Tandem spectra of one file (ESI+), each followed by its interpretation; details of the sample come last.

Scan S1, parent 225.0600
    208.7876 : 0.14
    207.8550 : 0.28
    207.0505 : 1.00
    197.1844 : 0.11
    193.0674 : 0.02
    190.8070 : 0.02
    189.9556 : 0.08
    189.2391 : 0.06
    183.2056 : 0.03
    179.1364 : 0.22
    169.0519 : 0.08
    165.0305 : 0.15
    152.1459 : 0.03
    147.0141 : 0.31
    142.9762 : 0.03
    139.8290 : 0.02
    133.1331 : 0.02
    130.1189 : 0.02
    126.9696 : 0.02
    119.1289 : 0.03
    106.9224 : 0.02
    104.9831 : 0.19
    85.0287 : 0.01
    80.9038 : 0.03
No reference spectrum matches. No confident formula. Precursor loses H2O to 207.0505, C6H6 to 147.0141. The spectrum may be mixed. RT = 13.6 min CE 35.

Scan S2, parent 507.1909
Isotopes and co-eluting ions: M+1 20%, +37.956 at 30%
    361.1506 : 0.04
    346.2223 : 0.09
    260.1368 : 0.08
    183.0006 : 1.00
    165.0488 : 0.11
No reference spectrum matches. Candidate ion formulas, none certain: C26H30F3N2O3S+ 0.51. If right, neutral C26H29F3N2O3S, [M+H]+. RT = 12.5 min CE 35.

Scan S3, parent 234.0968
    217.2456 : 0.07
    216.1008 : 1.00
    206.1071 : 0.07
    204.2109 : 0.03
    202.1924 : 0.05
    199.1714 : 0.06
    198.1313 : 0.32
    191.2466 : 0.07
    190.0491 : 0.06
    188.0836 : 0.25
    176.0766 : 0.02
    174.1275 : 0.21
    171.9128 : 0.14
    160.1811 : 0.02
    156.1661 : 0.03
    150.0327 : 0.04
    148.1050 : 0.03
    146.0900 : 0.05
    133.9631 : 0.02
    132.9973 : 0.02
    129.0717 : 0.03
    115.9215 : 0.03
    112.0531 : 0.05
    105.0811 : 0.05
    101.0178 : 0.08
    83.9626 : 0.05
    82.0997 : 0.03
Tentative composition C9H16NO6+. Another ion of the same compound would help confirm this. Some main peaks are unassigned, so the spectrum may be mixed. The spectrum may be mixed. RT = 13.5 min CE 35.

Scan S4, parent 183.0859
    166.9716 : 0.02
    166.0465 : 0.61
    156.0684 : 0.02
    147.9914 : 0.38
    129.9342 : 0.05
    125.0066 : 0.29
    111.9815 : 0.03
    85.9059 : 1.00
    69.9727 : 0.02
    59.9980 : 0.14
Tentative composition C6H15O6+. This scan alone may not settle the call. Some main peaks are unassigned, so the spectrum may be mixed. The spectrum may be mixed. RT = 12.3 min CE 35.

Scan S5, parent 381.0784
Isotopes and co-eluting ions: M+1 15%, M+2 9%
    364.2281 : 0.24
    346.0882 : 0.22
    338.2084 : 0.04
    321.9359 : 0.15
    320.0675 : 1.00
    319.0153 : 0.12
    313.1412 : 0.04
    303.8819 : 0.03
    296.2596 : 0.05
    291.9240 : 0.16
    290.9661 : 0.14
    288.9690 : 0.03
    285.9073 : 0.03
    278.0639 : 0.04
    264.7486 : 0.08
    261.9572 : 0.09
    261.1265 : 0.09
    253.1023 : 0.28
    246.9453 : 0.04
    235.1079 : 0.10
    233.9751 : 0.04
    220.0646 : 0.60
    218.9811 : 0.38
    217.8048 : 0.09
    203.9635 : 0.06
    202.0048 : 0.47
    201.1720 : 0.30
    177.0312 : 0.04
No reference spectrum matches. Candidate ion formulas, none certain: C13H21N2O7S2+ 0.12. RT = 14.9 min CE 35.

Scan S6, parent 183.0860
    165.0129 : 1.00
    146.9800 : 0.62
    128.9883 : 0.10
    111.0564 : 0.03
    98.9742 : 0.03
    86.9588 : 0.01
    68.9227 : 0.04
Tentative composition C6H15O6+. This scan alone may not settle the call. Some main peaks are unassigned, so the spectrum may be mixed. The spectrum may be mixed. RT = 12.7 min CE 35.

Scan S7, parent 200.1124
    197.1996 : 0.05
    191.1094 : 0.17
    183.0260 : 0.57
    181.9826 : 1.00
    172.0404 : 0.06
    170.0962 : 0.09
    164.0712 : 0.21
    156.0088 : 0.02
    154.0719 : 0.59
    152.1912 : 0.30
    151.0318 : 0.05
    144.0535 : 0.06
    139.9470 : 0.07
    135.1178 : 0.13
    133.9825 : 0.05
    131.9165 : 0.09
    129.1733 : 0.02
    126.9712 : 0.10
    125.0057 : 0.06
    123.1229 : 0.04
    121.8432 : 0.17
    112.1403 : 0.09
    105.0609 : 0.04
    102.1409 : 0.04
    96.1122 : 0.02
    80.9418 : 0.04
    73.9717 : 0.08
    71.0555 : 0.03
Tentative composition C6H18NO6+. Another ion of the same compound would help confirm this. Some main peaks are unassigned, so the spectrum may be mixed. The spectrum may be mixed. RT = 12.3 min CE 35.

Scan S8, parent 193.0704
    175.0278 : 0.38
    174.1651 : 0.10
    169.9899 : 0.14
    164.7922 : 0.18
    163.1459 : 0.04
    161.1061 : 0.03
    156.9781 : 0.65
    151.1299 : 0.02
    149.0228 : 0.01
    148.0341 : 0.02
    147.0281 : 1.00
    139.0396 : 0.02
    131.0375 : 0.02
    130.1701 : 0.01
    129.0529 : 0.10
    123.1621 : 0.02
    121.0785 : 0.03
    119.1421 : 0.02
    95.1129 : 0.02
Composition C7H13O6+; not identified further. Some main peaks are unassigned, so the spectrum may be mixed. RT = 14.2 min CE 35.

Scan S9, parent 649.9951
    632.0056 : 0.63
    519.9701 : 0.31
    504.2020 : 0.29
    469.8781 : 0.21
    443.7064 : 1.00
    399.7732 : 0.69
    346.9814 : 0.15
Likely inorganic or metal-containing ion. Confidence 0.65. The spectrum may be mixed. RT = 14.7 min CE 35.

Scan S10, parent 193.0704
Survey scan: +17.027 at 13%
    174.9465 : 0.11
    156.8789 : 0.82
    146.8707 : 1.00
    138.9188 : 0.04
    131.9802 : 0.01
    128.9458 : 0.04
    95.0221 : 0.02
Tentative composition C7H13O6+. This scan alone may not settle the call. Some main peaks are unassigned, so the spectrum may be mixed. RT = 13.4 min CE 35.

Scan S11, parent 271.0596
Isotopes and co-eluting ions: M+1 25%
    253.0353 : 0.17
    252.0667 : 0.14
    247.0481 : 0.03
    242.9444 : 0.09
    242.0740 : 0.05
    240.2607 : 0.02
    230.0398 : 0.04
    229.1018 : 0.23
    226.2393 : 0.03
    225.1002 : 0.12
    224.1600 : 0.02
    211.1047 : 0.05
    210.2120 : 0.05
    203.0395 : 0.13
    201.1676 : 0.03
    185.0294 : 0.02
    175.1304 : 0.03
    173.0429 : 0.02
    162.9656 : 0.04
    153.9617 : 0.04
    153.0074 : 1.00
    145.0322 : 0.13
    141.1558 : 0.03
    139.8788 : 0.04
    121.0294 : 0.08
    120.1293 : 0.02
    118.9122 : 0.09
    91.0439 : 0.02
Tentative composition C15H11O5+. This scan alone may not settle the call. RT = 14.2 min CE 35.

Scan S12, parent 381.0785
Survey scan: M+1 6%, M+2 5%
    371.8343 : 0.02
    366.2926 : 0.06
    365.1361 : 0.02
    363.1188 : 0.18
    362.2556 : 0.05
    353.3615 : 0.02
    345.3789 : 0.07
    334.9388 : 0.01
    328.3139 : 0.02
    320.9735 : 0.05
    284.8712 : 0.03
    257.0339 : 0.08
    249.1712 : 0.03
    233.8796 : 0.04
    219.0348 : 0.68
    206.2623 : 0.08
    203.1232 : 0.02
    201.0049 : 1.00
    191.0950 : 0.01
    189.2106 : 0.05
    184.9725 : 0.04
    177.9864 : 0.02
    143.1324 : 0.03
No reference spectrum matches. Candidate ion formulas, none certain: C12H17N2O12+ 0.09. RT = 13.9 min CE 35.

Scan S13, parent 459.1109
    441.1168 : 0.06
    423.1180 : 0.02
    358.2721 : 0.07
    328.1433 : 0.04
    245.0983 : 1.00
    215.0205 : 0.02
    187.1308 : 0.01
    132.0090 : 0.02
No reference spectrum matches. Candidate ion formulas, none certain: C22H18F3N4O2S+ 0.20. RT = 13.9 min CE 35.

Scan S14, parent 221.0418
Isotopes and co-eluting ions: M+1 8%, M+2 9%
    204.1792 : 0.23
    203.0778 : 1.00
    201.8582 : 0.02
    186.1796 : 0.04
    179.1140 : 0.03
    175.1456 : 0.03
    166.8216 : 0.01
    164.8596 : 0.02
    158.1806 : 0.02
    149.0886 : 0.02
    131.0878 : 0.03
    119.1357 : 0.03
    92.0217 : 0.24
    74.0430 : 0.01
Tentative composition C6H14KO6+. Another ion of the same compound would help confirm this. Some main peaks are unassigned, so the spectrum may be mixed. RT = 12.2 min CE 35.

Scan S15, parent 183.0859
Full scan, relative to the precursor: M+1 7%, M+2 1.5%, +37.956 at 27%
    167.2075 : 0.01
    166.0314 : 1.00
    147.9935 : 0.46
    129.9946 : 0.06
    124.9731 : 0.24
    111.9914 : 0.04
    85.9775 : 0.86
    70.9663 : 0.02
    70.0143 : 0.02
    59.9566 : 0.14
Tentative composition C6H15O6+. This scan alone may not settle the call. Some main peaks are unassigned, so the spectrum may be mixed. RT = 12.3 min CE 35.

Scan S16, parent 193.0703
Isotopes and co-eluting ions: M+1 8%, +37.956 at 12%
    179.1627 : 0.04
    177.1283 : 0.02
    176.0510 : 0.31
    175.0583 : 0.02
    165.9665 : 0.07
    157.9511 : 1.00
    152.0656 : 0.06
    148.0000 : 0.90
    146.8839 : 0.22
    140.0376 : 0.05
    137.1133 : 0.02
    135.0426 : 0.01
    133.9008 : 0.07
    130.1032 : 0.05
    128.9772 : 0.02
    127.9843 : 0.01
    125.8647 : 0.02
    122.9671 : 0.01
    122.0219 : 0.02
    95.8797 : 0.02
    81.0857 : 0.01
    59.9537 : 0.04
Tentative composition C7H13O6+. This scan alone may not settle the call. Some main peaks are unassigned, so the spectrum may be mixed. RT = 13.6 min CE 35.

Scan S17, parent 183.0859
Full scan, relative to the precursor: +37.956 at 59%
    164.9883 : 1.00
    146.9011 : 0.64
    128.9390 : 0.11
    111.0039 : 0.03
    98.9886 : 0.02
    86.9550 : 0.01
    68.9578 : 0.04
Tentative composition C6H15O6+. This scan alone may not settle the call. Some main peaks are unassigned, so the spectrum may be mixed. RT = 12.2 min CE 35.

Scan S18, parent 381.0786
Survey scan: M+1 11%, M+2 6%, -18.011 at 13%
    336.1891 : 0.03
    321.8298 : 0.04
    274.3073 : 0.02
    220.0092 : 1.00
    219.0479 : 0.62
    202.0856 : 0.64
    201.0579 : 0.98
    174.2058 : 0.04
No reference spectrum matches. Candidate ion formulas, none certain: C13H21N2O7S2+ 0.16. RT = 13.1 min CE 35.

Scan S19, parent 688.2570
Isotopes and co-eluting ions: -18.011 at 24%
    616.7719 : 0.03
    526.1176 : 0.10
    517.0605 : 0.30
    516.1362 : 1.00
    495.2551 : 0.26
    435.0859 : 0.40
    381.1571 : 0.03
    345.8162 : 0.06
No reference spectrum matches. Candidate ion formulas, none certain: C40H39N3O6P+ 0.13. RT = 12.7 min CE 35.

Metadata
Listed for the study as a whole: Petroselinum crispum, blank sample
Mass spectrometer: LTQ-FT (Thermo Fisher Scientific)
This injection: treatment: greenhouse grown; tissue: shoot; cultivar: Paramount
Title: LC-MS analysis of parsley
